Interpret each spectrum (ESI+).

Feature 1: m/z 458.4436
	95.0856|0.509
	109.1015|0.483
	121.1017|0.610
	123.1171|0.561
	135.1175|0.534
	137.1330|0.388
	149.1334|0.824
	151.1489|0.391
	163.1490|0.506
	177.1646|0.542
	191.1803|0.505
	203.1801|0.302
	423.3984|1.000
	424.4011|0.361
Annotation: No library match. Formula: undetermined. By mass alone: 163.1490 C12H19+, 151.1489 C11H19+, 149.1334 C11H17+, 137.1330 C10H17+, 135.1175 C10H15+, 123.1171 C9H15+, 121.1017 C9H13+, 109.1015 C8H13+. Retention time: 17.0 min.

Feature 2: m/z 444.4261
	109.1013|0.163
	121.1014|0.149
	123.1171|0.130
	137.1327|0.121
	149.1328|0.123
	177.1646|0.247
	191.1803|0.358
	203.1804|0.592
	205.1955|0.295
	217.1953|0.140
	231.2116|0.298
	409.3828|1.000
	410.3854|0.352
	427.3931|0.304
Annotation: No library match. Formula: undetermined. By mass alone: 149.1328 C11H17+, 137.1327 C10H17+, 123.1171 C9H15+. Retention time: 17.0 min.

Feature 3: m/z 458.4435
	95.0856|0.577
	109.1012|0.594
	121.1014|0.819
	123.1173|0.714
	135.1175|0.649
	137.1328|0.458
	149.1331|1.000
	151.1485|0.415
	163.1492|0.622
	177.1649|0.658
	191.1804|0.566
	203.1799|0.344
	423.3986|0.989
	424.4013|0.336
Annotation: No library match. Formula: undetermined. By mass alone: 163.1492 C12H19+, 151.1485 C11H19+, 149.1331 C11H17+, 137.1328 C10H17+, 135.1175 C10H15+, 123.1173 C9H15+. Retention time: 17.0 min.

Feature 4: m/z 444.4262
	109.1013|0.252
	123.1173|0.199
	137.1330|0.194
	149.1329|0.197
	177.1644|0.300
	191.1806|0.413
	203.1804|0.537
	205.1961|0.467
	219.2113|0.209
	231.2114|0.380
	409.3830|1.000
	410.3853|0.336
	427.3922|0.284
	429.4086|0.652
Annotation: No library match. Formula: undetermined. By mass alone: 149.1329 C11H17+, 137.1330 C10H17+, 123.1173 C9H15+. Retention time: 17.0 min.

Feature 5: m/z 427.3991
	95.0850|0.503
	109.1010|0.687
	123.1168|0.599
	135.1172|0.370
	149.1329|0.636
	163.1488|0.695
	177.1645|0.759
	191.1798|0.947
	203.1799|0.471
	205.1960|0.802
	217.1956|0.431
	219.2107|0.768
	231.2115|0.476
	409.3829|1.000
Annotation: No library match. Formula: undetermined. By mass alone: 163.1488 C12H19+, 149.1329 C11H17+, 135.1172 C10H15+. Retention time: 17.0 min.

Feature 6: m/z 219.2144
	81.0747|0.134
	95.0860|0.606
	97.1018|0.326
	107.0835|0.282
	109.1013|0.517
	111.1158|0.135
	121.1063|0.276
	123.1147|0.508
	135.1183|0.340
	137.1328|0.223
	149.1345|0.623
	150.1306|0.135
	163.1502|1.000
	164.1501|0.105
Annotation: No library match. Formula: undetermined. Mass differences fit C4H8 to 163.1502. By mass alone: 135.1183 C10H15+. Retention time: 17.0 min.

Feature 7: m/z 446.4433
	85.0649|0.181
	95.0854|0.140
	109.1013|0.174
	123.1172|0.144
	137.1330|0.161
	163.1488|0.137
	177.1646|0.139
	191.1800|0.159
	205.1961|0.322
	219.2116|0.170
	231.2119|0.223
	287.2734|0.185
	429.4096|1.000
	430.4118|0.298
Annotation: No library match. Formula: undetermined. By mass alone: 163.1488 C12H19+, 137.1330 C10H17+, 123.1172 C9H15+. Retention time: 17.0 min.

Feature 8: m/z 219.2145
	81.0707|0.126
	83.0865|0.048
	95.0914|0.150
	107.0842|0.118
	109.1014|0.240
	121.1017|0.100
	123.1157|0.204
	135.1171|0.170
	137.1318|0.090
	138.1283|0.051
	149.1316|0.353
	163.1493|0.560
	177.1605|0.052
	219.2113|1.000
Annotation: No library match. Formula: undetermined. By mass alone: 163.1493 C12H19+. Retention time: 17.1 min.

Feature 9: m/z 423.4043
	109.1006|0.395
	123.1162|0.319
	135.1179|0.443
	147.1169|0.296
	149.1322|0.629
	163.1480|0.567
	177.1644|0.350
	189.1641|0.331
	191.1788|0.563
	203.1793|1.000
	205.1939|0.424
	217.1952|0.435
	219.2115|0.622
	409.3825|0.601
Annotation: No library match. Formula: undetermined. By mass alone: 135.1179 C10H15+. Retention time: 17.1 min.

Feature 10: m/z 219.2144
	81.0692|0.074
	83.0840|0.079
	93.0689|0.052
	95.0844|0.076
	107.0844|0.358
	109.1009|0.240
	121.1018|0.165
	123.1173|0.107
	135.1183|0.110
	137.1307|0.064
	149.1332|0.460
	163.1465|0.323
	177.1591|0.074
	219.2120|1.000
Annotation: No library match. Formula: undetermined. By mass alone: 135.1183 C10H15+. Retention time: 17.1 min.

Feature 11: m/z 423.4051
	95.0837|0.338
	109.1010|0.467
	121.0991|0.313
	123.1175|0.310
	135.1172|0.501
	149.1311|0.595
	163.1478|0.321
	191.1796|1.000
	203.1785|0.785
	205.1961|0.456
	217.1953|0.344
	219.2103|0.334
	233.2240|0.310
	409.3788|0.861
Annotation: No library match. Formula: undetermined. By mass alone: 135.1172 C10H15+, 123.1175 C9H15+. Retention time: 17.1 min.

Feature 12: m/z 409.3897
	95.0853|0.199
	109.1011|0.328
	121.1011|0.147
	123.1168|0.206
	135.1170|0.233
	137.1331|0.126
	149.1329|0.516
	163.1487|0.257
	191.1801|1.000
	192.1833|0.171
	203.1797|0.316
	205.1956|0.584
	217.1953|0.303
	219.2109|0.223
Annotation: Tentative composition C26H50NO2+. What was isolated is the M+1 isotope of that ion. Confidence 0.62. Retention time: 17.1 min.

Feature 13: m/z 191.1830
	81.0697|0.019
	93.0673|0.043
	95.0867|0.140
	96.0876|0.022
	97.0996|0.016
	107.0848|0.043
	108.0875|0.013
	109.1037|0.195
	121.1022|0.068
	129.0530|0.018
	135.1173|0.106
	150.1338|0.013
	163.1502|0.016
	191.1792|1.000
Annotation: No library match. Formula: undetermined. Retention time: 17.1 min.

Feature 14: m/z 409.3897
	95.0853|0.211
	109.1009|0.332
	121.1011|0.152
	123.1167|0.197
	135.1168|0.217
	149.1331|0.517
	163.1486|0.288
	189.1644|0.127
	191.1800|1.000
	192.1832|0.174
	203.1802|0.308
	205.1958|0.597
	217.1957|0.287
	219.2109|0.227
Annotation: Tentative composition C26H50NO2+. What was isolated is the M+1 isotope of that ion. Confidence 0.64. Retention time: 17.1 min.

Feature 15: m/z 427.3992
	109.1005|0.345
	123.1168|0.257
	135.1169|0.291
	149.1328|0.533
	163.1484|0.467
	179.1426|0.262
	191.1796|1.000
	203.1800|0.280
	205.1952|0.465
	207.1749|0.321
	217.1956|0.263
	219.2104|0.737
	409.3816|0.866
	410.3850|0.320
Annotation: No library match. Formula: undetermined. By mass alone: 163.1484 C12H19+, 149.1328 C11H17+. Retention time: 17.1 min.

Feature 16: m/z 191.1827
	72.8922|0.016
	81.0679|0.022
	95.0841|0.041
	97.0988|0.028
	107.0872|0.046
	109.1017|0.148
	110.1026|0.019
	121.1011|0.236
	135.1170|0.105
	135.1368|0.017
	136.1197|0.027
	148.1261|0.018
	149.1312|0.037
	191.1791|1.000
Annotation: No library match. Formula: undetermined. By mass alone: 107.0872 C8H11+. Retention time: 17.1 min.

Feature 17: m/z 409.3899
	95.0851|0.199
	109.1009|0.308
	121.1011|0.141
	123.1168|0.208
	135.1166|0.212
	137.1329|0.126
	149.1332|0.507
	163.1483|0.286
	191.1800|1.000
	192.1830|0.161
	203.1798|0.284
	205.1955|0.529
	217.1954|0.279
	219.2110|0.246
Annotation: Tentative composition C26H50NO2+. What was isolated is the M+1 isotope of that ion. Confidence 0.64. Retention time: 17.1 min.

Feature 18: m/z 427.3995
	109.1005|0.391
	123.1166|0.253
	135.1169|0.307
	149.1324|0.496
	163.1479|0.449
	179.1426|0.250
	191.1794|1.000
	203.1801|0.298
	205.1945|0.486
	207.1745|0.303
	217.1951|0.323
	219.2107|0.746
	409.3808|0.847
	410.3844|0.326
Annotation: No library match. Formula: undetermined. Retention time: 17.1 min.

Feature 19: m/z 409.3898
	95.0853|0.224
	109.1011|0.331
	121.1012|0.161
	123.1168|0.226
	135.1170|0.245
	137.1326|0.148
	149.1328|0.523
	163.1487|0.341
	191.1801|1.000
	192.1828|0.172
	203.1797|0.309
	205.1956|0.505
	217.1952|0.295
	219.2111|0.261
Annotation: Tentative composition C26H50NO2+. What was isolated is the M+1 isotope of that ion. Confidence 0.70. Retention time: 17.1 min.

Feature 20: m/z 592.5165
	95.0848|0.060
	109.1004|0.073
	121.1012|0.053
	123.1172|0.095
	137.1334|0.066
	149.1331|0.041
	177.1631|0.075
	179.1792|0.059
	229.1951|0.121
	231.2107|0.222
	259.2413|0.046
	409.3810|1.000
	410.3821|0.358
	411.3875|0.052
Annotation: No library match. Formula: undetermined. By mass alone: 137.1334 C10H17+, 123.1172 C9H15+. Retention time: 17.2 min.

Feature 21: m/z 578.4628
	109.1007|0.085 = C8H13+
	123.1161|0.052 = C9H15+
	137.1319|0.191 = C10H17+
	149.1321|0.064 = C11H17+
	189.1630|0.067 = C14H21+
	191.1795|0.075 = C14H23+
	203.1789|0.067 = C15H23+
	205.1951|0.060 = C15H25+
	229.1970|0.048 = C17H25+
	231.2112|0.055 = C17H27+
	259.2405|0.065 = C19H31+
	409.3817|1.000 = C30H49+
	410.3853|0.403
	411.3886|0.052
Annotation: Tentative composition C38H60NO3+. A better scan would help confirm this. Confidence 0.58. Retention time: 17.2 min.

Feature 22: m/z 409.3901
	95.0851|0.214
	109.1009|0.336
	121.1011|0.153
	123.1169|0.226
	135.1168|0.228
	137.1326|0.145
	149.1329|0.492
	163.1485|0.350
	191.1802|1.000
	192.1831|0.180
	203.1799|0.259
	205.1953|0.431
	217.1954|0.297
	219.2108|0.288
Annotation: Tentative composition C26H50NO2+. What was isolated is the M+1 isotope of that ion. Confidence 0.69. Retention time: 17.2 min.

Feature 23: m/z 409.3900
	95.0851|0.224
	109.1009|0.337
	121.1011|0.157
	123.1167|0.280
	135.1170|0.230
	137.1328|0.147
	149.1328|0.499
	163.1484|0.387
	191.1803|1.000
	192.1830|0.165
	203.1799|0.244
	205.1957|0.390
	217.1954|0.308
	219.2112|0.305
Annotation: Tentative composition C26H50NO2+. What was isolated is the M+1 isotope of that ion. Confidence 0.80. Retention time: 17.2 min.

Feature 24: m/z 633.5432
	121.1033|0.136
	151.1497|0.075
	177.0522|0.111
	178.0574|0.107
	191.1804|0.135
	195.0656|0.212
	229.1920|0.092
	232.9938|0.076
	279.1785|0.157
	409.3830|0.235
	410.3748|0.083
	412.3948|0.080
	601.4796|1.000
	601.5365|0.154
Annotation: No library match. Formula: undetermined. By mass alone: 151.1497 C11H19+. Retention time: 17.2 min.

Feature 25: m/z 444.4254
	109.1011|0.143 = C8H13+
	149.1327|0.152 = C11H17+
	163.1483|0.104 = C12H19+
	191.1790|0.327 = C14H23+
	203.1800|0.110 = C15H23+
	205.1959|0.253 = C15H25+
	217.1952|0.112 = C16H25+
	219.2103|0.197 = C16H27+
	409.3807|0.507 = C30H49+
	410.3834|0.174
	425.3760|0.153
	426.3778|0.095
	427.3919|1.000 = C30H51O+
	428.3949|0.386
Annotation: Likely formula C30H50O ([M+NH4]+, ion C30H54NO+). A better scan would help confirm this. Confidence 0.81. Retention time: 17.2 min.

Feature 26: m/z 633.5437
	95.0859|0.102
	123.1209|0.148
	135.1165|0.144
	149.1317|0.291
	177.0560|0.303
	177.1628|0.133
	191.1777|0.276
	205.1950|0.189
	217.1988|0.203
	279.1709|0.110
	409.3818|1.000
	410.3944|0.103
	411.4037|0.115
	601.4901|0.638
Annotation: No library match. Formula: undetermined. By mass alone: 95.0859 C7H11+. Retention time: 17.2 min.

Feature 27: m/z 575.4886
	95.0850|0.073 = C7H11+
	109.1005|0.120 = C8H13+
	123.1177|0.102 = C9H15+
	149.1324|0.130 = C11H17+
	163.1481|0.052 = C12H19+
	189.1636|0.056 = C14H21+
	191.1800|0.300 = C14H23+
	203.1813|0.060 = C15H23+
	205.1952|0.149 = C15H25+
	217.1957|0.154 = C16H25+
	229.1939|0.089 = C17H25+
	231.2098|0.123 = C17H27+
	409.3818|1.000 = C30H49+
	410.3830|0.213
Annotation: Likely formula C40H62O2 ([M+H]+, ion C40H63O2+). Confidence 0.79. Retention time: 17.2 min.

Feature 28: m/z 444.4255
	109.1004|0.273 = C8H13+
	149.1329|0.306 = C11H17+
	163.1478|0.395 = C12H19+
	191.1797|0.783 = C14H23+
	203.1799|0.291 = C15H23+
	205.1596|0.324 = C14H21O+
	205.1943|0.440 = C15H25+
	219.2105|0.682 = C16H27+
	409.3810|1.000 = C30H49+
	410.3841|0.281
	425.3760|0.483
	426.3786|0.243
	427.3900|0.931 = C30H51O+
	428.3941|0.289
Annotation: Likely formula C30H50O ([M+NH4]+, ion C30H54NO+). A better scan would help confirm this. Confidence 0.80. Retention time: 17.3 min.

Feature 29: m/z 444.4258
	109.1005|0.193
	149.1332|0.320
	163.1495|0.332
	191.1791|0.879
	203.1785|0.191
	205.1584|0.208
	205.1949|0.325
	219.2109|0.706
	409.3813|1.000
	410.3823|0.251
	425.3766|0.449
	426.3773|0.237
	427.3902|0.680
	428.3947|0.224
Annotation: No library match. Formula: undetermined. By mass alone: 163.1495 C12H19+, 149.1332 C11H17+. Retention time: 17.3 min.

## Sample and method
Source given for the study: eudicotyledons
Acquired on: Maxis II q-TOF
Preparation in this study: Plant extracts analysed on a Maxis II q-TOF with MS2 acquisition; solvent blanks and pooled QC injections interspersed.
Material: stem
Title: Various plant parts
Tags: Euphorbia, LC-MS
